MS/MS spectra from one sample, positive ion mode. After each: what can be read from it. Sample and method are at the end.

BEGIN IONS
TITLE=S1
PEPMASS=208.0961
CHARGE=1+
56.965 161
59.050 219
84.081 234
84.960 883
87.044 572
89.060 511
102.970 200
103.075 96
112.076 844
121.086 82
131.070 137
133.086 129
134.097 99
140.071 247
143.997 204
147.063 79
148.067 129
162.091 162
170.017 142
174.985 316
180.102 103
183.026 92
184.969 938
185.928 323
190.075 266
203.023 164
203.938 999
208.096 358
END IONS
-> Best ion formula, uncertain: C11H14NO3+. A better scan would help confirm this. Much of the strong signal is not assigned to this ion. RT 45 s.

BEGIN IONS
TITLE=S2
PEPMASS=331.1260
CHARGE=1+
75.044 28 C3H7O2+
122.924 101
140.068 90 C5H11NNaO2+ (loss of C10H9NO3)
145.134 15
167.032 39 C6H8NaO4+ (loss of C9H12N2O)
169.074 62 C9H10N2Na+ (loss of C6H10O5)
185.042 203 C6H10NaO5+ (loss of C9H10N2)
191.039 26
209.126 39
210.129 61
211.085 680 C11H12N2NaO+ (loss of C4H8O4)
211.105 48 C8H16N2NaO3+ (loss of C7H4O2)
212.088 28
227.099 15
228.086 25
241.095 22
331.127 999 C15H20N2NaO5+ precursor
END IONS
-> C15H20N2NaO5+; most likely C15H20N2O5 as [M+Na]+. No structure assigned. RT 19 s.

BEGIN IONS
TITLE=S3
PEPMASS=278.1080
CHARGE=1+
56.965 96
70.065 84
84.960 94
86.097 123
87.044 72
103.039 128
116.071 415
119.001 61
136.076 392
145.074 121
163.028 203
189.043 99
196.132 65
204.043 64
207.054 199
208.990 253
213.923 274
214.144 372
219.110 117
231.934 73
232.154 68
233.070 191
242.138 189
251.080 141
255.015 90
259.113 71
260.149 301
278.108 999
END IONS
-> By mass alone: 70.065 C4H8N+. Possible markers: 70.065 (proline immonium). RT 44 s.

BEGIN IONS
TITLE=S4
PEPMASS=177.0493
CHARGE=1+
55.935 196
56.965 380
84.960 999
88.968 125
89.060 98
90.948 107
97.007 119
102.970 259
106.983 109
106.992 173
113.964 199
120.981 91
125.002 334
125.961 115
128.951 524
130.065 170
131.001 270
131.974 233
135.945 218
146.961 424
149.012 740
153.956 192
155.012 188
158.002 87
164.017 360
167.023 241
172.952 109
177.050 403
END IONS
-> By mass alone: 130.065 C9H8N+. Possible markers: 130.065 (indole methylene). RT 89 s.

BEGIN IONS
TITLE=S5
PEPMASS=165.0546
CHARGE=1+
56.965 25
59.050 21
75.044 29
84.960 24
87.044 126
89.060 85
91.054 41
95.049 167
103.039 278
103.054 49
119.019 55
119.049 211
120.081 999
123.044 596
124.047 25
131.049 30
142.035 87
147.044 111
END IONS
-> Precursor loses H2O to 147.044, C2H2O to 123.044, CH2O2 to 119.049. By mass alone: 123.044 C7H7O2+, 95.049 C6H7O+, 89.060 C4H9O2+, 87.044 C4H7O2+. RT 23 s.

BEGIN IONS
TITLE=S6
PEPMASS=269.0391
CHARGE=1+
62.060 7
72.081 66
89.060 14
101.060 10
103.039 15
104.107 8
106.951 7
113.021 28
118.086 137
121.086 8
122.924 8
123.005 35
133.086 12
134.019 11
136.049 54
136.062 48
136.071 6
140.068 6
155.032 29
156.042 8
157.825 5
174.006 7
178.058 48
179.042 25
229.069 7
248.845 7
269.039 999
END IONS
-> By mass alone: 103.039 C4H7O3+, 89.060 C4H9O2+. RT 19 s.

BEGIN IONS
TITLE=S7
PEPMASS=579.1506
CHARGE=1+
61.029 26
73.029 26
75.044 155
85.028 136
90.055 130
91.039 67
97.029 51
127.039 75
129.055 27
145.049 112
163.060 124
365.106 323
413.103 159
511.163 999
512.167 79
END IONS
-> By mass alone: 127.039 C6H7O3+, 97.029 C5H5O2+, 91.039 C3H7O3+, 90.055 C3H8NO2+, 85.028 C4H5O2+, 75.044 C3H7O2+. RT 19 s.

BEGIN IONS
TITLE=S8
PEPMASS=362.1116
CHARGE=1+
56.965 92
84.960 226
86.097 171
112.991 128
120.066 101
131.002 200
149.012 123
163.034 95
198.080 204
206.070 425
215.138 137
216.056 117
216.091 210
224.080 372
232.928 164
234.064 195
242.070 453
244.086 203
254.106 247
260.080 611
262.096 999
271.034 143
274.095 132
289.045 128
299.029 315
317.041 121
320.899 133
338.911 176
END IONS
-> Likely metal adduct ion. RT 36 s.

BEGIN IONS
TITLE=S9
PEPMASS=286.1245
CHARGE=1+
57.034 96 C3H5O+
70.065 241 C4H8N+
75.044 162 C3H7O2+
84.081 128 C5H10N+
84.960 192
86.096 139 C5H12N+
87.977 160
89.060 300 C4H9O2+ (loss of C7H12NNaO4)
100.076 493 C5H10NO+ (loss of C6H11NaO5)
101.060 102 C5H9O2+ (loss of C6H12NNaO4)
133.086 122
140.069 103 C5H11NNaO2+ (loss of C6H10O4)
154.084 121 C6H13NNaO2+ (loss of C5H8O4)
167.116 92
171.149 289
182.079 192 C7H13NNaO3+ (loss of C4H8O3)
189.007 197
196.095 222 C8H15NNaO3+ (loss of C3H6O3)
204.933 99
207.017 94
222.044 95
257.019 130
258.980 124
268.116 276 C11H19NNaO5+ (loss of H2O)
269.159 167
275.029 107
276.989 187
286.126 999 C11H21NNaO6+ precursor
END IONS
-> Best ion formula, uncertain: C11H21NNaO6+. This ion alone may not settle the call. RT 27 s.

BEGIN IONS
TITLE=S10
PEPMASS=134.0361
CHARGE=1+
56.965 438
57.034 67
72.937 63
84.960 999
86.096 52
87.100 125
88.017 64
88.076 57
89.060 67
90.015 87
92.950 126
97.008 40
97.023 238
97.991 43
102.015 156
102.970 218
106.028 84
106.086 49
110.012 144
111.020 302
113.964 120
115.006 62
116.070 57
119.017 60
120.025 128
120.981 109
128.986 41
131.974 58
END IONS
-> Reads as calcium adduct ion (CaC2H10N2O2+). RT 62 s.

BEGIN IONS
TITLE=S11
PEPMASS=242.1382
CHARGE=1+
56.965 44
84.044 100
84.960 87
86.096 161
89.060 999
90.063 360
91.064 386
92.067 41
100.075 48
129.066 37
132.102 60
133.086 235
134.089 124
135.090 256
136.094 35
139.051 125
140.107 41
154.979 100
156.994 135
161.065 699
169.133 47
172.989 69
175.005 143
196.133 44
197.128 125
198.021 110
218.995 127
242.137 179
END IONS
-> Best ion formula, uncertain: C12H20NO4+. RT 37 s.

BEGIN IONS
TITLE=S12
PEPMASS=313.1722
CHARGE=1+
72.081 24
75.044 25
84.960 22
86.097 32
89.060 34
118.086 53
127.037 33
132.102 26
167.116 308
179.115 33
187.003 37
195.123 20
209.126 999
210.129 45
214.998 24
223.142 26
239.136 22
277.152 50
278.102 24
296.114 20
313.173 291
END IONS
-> Precursor loses C6H10O4 to 167.116. By mass alone: 118.086 C5H12NO2+. RT 25 s.

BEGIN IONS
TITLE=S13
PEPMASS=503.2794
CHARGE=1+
84.044 78 C4H6NO+
89.060 189 C4H9O2+
126.055 508 C6H8NO2+
133.086 139
138.055 417 C7H8NO2+
144.065 76 C6H10NO3+
168.065 199 C8H10NO3+
186.076 247 C8H12NO4+
204.087 999 C8H14NO5+
205.090 23
283.175 129 C12H27O7+
END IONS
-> C20H43N2O12+; most likely C20H39NO12 as [M+NH4]+. No structure assigned. Likely class: Organooxygen compounds. RT 87 s.
Structure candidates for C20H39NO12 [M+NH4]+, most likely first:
CC(=O)NC1C(OCCOCCOCCOCCOCCOCCO)OC(CO)C(O)C1O (in silico) (0.16)
not listed (0.84)

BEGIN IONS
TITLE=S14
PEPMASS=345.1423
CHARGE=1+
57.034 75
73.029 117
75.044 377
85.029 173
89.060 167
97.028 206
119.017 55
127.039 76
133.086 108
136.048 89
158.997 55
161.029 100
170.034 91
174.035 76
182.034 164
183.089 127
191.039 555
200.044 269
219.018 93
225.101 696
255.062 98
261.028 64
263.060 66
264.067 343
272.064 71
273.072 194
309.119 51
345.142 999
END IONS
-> Precursor loses C6H10O5 to 183.089. By mass alone: 127.039 C6H7O3+, 97.028 C5H5O2+, 89.060 C4H9O2+, 85.029 C4H5O2+, 75.044 C3H7O2+, 73.029 C3H5O2+, 57.034 C3H5O+. Possible markers: 89.060 (polyethylene glycol unit). RT 20 s.

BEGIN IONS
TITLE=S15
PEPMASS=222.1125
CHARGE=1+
56.965 68
70.065 80 C4H8N+ (loss of C8H8O3)
72.045 72 C3H6NO+ (loss of C9H10O2)
84.960 111
89.060 148
90.055 63 C3H8NO2+ (loss of C9H8O)
95.049 52 C6H7O+ (loss of C6H9NO2)
99.044 76 C5H7O2+ (loss of C7H9NO)
103.039 90 C4H7O3+ (loss of C8H9N)
114.091 85 C6H12NO+ (loss of C6H4O2)
119.073 62
120.081 76 C8H10N+ (loss of C4H6O3)
130.065 102 C9H8N+ (loss of C3H8O3)
138.055 110 C7H8NO2+ (loss of C5H8O)
139.051 151
148.112 59 C10H14N+ (loss of C2H2O3)
158.060 53 C10H8NO+ (loss of C2H8O2)
158.096 199 C11H12N+ (loss of CH2O2 + H2O)
176.072 110
176.107 999 C11H14NO+ (loss of CH2O2)
176.981 206
194.118 52 C11H16NO2+ (loss of CO)
198.969 157
199.997 182
203.118 117
205.097 64
216.980 82
222.113 162 C12H16NO3+ precursor
END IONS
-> C12H16NO3+; most likely C12H15NO3 as [M+H]+. No structure assigned. RT 33 s.

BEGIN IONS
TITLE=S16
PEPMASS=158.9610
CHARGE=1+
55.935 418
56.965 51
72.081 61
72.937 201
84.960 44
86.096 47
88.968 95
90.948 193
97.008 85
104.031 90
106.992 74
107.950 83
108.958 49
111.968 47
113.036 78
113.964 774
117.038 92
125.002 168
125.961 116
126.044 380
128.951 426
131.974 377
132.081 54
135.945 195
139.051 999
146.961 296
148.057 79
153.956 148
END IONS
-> Likely inorganic or metal-containing ion. RT 47 s.

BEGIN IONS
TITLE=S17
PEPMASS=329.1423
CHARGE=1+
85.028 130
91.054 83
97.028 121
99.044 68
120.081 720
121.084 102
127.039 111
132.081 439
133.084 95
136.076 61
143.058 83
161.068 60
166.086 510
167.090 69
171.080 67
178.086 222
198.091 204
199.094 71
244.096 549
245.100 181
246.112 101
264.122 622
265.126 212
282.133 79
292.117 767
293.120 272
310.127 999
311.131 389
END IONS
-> C15H22NO7+; most likely C15H21NO7 as [M+H]+. No structure assigned. What was isolated is the M+1 isotope of that ion. RT 25 s.

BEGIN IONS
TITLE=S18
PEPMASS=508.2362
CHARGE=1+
89.060 137 C4H9O2+
132.949 18
133.086 32
137.134 19
227.201 33 C14H27O2+
305.156 380 C12H26NaO7+
306.162 25
327.203 21
336.306 23
391.010 22
508.235 999 C20H39NNaO12+ precursor
END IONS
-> C20H39NNaO12+; most likely C20H39NO12 as [M+Na]+. No structure assigned. RT 56 s.
Structure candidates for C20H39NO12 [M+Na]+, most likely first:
CC(=O)NC1C(OCCOCCOCCOCCOCCOCCO)OC(CO)C(O)C1O (in silico) (0.23)
not listed (0.77)

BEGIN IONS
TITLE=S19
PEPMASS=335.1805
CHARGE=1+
84.044 91 C4H6NO+
86.096 52 C5H12N+
96.044 44 C5H6NO+
98.060 47 C5H8NO+
109.028 20
126.055 452 C6H8NO2+
132.102 82 C6H14NO2+
138.055 999 C7H8NO2+ (loss of C7H19NO5)
139.058 43
144.065 208 C6H10NO3+ (loss of C8H17NO4)
152.107 23
164.107 28
168.065 307 C8H10NO3+ (loss of C6H17NO4)
186.076 268 C8H12NO4+ (loss of C6H15NO3)
193.133 85 C11H17N2O+ (loss of C3H10O6)
197.128 25
204.086 308 C8H14NO5+ (loss of C6H13NO2)
210.112 80 C11H16NO3+ (loss of C3H11NO4)
239.139 137 C12H19N2O3+ (loss of C2H8O4)
END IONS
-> Best ion formula, uncertain: C14H27N2O7+. Likely class: Organooxygen compounds. RT 30 s.

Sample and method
Organism: Homo sapiens
Mass spectrometer: Q Exactive
Study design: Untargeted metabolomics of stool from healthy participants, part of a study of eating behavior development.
Material: stool
Extract: ethanol-water (9:1)
Clinical group: healthy
Method: C18 RP-UHPLC, Q Exactive, positive mode
Title: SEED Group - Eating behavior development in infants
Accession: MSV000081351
